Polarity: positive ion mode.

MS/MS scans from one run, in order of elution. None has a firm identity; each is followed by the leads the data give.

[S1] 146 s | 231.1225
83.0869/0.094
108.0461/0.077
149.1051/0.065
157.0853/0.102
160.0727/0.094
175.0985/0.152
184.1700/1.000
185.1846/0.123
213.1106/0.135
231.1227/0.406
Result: Losses from the precursor: H2O to 213.1106. Composition C11H19O5+; not identified further. This scan alone may not settle the call. Much of the strong signal is not assigned to this ion.

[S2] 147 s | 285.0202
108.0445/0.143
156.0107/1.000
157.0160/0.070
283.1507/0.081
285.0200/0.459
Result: Peaks explained: 156.0107 C6H6NO2S+, 108.0445 C6H6NO+. [M+H]+ of C10H9ClN4O2S, probably Sulfachloropyridazine, Nc1ccc(S(=O)(=O)Nc2ccc(Cl)nn2)cc1. Class: Benzene and substituted derivatives. Confidence 0.90.
Ranked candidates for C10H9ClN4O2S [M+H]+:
- Sulfachloropyridazine, Nc1ccc(S(=O)(=O)Nc2ccc(Cl)nn2)cc1 0.90
- Sulfaclozine, Nc1ccc(S(=O)(=O)Nc2cncc(Cl)n2)cc1 0.04
- none of these 0.06

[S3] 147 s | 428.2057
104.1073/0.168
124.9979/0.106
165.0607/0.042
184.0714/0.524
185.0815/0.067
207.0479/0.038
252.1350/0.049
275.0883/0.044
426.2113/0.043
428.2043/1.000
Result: Best ion formula, uncertain: C17H35NO9P+. This scan alone may not settle the call.

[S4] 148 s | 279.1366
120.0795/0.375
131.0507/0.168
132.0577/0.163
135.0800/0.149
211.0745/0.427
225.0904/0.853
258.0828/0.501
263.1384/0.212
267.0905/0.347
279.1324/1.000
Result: Losses from the precursor: C5H8 to 211.0745. Low-mass fragments fit 135.0800 C9H11O+.

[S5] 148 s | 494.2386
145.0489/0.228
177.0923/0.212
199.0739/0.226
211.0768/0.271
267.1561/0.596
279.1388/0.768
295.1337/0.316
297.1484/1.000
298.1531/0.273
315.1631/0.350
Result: Composition C25H36NO9+; not identified further. This scan alone may not settle the call. Much of the strong signal is not assigned to this ion.

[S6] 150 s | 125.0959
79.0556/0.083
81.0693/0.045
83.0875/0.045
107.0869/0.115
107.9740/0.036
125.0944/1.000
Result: Composition C8H13O+; not identified further.

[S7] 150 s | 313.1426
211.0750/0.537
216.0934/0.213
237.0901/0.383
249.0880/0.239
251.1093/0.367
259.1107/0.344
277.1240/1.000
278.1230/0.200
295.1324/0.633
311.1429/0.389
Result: Losses from the precursor: H2O to 295.1324, 3 H2O to 259.1107. Fragments: 295.1324 C19H19O3+, 237.0901 C16H13O2+, 211.0750 C14H11O2+. Best ion formula, uncertain: C19H21O4+.

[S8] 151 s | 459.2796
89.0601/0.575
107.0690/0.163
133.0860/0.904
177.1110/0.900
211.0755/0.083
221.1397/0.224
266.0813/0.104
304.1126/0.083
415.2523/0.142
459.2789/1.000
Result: Assigned ions: 415.2523 C18H39O10+, 177.1110 C8H17O4+, 133.0860 C6H13O3+, 89.0601 C4H9O2+. [M+H]+ of C20H42O11, probably decaethylene glycol, OCCOCCOCCOCCOCCOCCOCCOCCOCCOCCO. Class: Organooxygen compounds. Confidence 0.82.
Ranked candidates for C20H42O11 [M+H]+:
- decaethylene glycol, OCCOCCOCCOCCOCCOCCOCCOCCOCCOCCO 0.82
- none of these 0.18

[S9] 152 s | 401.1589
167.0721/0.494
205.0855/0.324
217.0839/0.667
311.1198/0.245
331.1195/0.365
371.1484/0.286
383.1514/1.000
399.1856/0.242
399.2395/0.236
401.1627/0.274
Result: Losses from the precursor: CH2O to 371.1484. Best ion formula, uncertain: C22H25O7+.

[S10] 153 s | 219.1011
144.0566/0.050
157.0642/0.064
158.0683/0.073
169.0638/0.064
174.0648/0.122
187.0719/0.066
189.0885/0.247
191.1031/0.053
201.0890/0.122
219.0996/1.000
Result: Losses from the precursor: H2O to 201.0890. Composition C13H15O3+; not identified further. This scan alone may not settle the call.

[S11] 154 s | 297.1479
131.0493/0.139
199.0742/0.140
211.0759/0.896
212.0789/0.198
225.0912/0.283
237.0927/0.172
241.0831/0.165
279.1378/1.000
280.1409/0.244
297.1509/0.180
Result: Losses from the precursor: H2O to 279.1378. Fragment formulas: 279.1378 C19H19O2+, 225.0912 C15H13O2+, 199.0742 C13H11O2+, 131.0493 C9H7O+. Likely formula C19H20O3 ([M+H]+, ion C19H21O3+).

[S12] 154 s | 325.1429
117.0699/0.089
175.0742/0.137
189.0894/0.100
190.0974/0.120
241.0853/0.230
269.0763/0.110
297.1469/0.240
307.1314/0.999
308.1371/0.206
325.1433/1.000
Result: Losses from the precursor: H2O to 307.1314, CO to 297.1469. Fragments: 307.1314 C20H19O3+, 297.1469 C19H21O3+, 241.0853 C15H13O3+, 175.0742 C11H11O2+. Best ion formula, uncertain: C20H21O4+. Confidence 0.65.

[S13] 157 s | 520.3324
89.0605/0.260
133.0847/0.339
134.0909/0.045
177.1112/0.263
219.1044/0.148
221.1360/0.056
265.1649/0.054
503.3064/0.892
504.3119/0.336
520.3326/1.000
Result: Losses from the precursor: NH3 to 503.3064. [M+NH4]+ of C22H46O12, probably undecaethylene glycol, OCCOCCOCCOCCOCCOCCOCCOCCOCCOCCOCCO. This scan alone may not settle the call. Confidence 0.85.
Ranked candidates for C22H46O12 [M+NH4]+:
- undecaethylene glycol, OCCOCCOCCOCCOCCOCCOCCOCCOCCOCCOCCO 0.85
- none of these 0.15

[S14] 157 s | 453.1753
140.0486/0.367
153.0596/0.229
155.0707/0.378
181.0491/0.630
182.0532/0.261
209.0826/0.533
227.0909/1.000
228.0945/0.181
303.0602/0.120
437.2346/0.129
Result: Best ion formula, uncertain: C22H29O10+. This scan alone may not settle the call.

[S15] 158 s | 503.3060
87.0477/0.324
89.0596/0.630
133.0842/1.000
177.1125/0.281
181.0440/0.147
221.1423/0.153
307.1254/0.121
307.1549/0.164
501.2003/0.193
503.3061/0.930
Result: Main product ions: 177.1125 C8H17O4+, 89.0596 C4H9O2+. Composition C22H47O12+; not identified further.

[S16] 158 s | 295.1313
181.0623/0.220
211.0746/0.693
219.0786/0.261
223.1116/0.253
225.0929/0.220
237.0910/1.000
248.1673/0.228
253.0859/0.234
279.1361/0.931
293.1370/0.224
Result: Unassigned.

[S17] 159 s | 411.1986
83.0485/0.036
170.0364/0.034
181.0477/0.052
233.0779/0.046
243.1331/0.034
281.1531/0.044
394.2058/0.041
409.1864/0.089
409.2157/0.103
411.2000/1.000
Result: Unknown.

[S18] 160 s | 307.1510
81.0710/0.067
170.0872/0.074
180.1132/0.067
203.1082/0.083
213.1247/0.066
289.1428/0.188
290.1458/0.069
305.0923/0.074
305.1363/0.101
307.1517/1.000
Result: Best ion formula, uncertain: C15H24NaO5+. This scan alone may not settle the call.

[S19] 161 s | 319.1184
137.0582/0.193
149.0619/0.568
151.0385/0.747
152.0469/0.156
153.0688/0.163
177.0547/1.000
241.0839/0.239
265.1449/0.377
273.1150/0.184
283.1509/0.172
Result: Fragment formulas: 177.0547 C10H9O3+, 153.0688 C12H9+, 151.0385 C8H7O3+. Best ion formula, uncertain: C17H19O6+. Confidence 0.84.

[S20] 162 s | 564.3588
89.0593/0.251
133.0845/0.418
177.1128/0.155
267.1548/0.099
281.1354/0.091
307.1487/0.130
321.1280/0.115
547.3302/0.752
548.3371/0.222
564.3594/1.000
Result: Losses from the precursor: NH3 to 547.3302. Fragment formulas: 547.3302 C24H51O13+, 89.0593 C4H9O2+. [M+NH4]+ of C24H50O13, probably dodecaethylene glycol, OCCOCCOCCOCCOCCOCCOCCOCCOCCOCCOCCOCCO.

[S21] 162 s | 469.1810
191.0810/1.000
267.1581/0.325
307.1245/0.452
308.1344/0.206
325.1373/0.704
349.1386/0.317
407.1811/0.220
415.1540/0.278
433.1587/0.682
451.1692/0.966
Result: Losses from the precursor: H2O to 451.1692, 2 H2O to 433.1587. Best ion formula, uncertain: C24H30NaO8+. This scan alone may not settle the call. Much of the strong signal is not assigned to this ion.

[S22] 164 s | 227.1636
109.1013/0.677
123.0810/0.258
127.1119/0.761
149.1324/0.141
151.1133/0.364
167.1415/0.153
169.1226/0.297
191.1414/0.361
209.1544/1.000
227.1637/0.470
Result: Losses from the precursor: 2 H2O to 191.1414, C2H4O2 to 167.1415. Likely formula C13H22O3 ([M+H]+, ion C13H23O3+). This scan alone may not settle the call. Confidence 0.87.

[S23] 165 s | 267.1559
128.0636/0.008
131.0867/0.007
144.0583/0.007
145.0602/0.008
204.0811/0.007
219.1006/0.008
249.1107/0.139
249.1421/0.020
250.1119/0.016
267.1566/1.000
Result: Best ion formula, uncertain: C13H24NaO4+. This scan alone may not settle the call.

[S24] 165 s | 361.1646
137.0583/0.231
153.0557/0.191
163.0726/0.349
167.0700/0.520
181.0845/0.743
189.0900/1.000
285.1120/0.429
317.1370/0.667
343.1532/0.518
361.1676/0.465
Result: Losses from the precursor: H2O to 343.1532. Composition C20H25O6+; not identified further. This scan alone may not settle the call.

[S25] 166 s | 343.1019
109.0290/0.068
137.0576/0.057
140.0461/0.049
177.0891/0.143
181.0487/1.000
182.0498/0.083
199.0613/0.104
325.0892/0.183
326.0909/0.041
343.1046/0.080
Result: Losses from the precursor: C6H10O5 to 181.0487. Composition C15H19O9+; not identified further. This scan alone may not settle the call. Confidence 0.94.

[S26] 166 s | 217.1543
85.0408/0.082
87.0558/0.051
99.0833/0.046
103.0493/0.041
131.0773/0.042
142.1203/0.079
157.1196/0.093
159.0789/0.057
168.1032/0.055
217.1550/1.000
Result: Best ion formula, uncertain: C10H21N2O3+. This scan alone may not settle the call.

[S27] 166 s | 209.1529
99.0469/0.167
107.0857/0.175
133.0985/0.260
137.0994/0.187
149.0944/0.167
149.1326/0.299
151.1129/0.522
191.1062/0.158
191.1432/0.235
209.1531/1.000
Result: Losses from the precursor: H2O to 191.1432, C2H4O2 to 149.1326. Peaks explained: 191.1432 C13H19O+, 149.1326 C11H17+, 107.0857 C8H11+. Best ion formula, uncertain: C13H21O2+.

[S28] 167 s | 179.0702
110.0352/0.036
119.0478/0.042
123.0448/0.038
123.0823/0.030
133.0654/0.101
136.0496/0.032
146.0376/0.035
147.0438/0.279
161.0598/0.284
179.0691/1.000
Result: Losses from the precursor: H2O to 161.0598, CH4O to 147.0438, CH2O2 to 133.0654, C2H4O2 to 119.0478. [M+H]+ of C10H10O3; probably Coniferyl aldehyde, COc1cc(C=CC=O)ccc1O or a near isomer. Class: Phenols. This scan alone may not settle the call. Confidence 0.73.
Ranked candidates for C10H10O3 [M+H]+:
- Coniferyl aldehyde, COc1cc(C=CC=O)ccc1O 0.45
- 3-(3-hydroxy-4-methoxyphenyl)prop-2-enal, COc1ccc(C=CC=O)cc1O 0.07
- 3-(2-hydroxy-3-methoxyphenyl)prop-2-enal, COc1cccc(C=CC=O)c1O 0.04
- none of these 0.44

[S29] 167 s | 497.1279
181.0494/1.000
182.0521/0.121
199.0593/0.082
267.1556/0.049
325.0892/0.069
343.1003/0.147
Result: Peaks explained: 343.1003 C15H19O9+, 199.0593 C9H11O5+, 181.0494 C9H9O4+. Likely formula C22H24O13 ([M+H]+, ion C22H25O13+). Class: Tannins. Confidence 0.99.
Ranked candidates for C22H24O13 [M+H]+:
- COc1cc(C(=O)OCC2OC(Oc3ccc(O)c(C(=O)O)c3)C(O)C(O)C2O)cc(OC)c1O 0.24
- none of these 0.76

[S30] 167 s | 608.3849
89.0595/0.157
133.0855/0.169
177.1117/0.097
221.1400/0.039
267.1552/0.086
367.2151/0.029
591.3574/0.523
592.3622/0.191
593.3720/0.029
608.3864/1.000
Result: Losses from the precursor: NH3 to 591.3574. [M+NH4]+ of C26H54O14, probably HO-PEG13-OH, OCCOCCOCCOCCOCCOCCOCCOCCOCCOCCOCCOCCOCCO. Class: Organooxygen compounds. Confidence 0.84.
Ranked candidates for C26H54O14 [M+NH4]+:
- HO-PEG13-OH, OCCOCCOCCOCCOCCOCCOCCOCCOCCOCCOCCOCCOCCO 0.84
- none of these 0.16

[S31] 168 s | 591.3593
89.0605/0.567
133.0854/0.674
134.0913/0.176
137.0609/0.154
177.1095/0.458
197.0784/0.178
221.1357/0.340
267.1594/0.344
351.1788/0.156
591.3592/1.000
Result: Main product ions: 267.1594 C15H23O4+, 133.0854 C6H13O3+. [M+H]+ of C26H54O14, probably HO-PEG13-OH, OCCOCCOCCOCCOCCOCCOCCOCCOCCOCCOCCOCCOCCO.

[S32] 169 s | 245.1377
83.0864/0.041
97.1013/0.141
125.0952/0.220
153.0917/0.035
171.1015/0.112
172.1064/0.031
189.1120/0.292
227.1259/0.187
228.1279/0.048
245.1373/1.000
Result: Losses from the precursor: H2O to 227.1259. Composition C12H21O5+; not identified further. This scan alone may not settle the call. Confidence 0.92.

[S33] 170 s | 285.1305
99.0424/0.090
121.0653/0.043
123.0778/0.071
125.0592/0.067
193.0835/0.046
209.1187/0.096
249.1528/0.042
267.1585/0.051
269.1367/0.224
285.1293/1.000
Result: Losses from the precursor: C6H10O5 to 123.0778. Best ion formula, uncertain: C12H22NaO6+.

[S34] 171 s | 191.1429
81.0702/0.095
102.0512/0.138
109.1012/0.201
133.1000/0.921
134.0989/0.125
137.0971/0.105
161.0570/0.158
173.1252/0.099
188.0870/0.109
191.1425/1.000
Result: Best ion formula, uncertain: C13H19O+. Confidence 0.90.
Ranked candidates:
- 4-(2,3,3-trimethylcyclohexa-1,5-dien-1-yl)but-3-en-2-one, CC(=O)C=CC1=C(C)C(C)(C)CC=C1 as [M+H]+ 0.05
- CC(=O)C=CC12OC1(C)CCCC2(C)C as [M+H-H2O]+ 0.05
- 3-(4-Isopropylphenyl)isobutyraldehyde, CC(C=O)Cc1ccc(C(C)C)cc1 as [M+H]+ 0.05
- 4-(4,6,6-trimethylcyclohexa-1,3-dien-1-yl)but-3-en-2-one, CC(=O)C=CC1=CC=C(C)CC1(C)C as [M+H]+ 0.04
- none of these 0.81
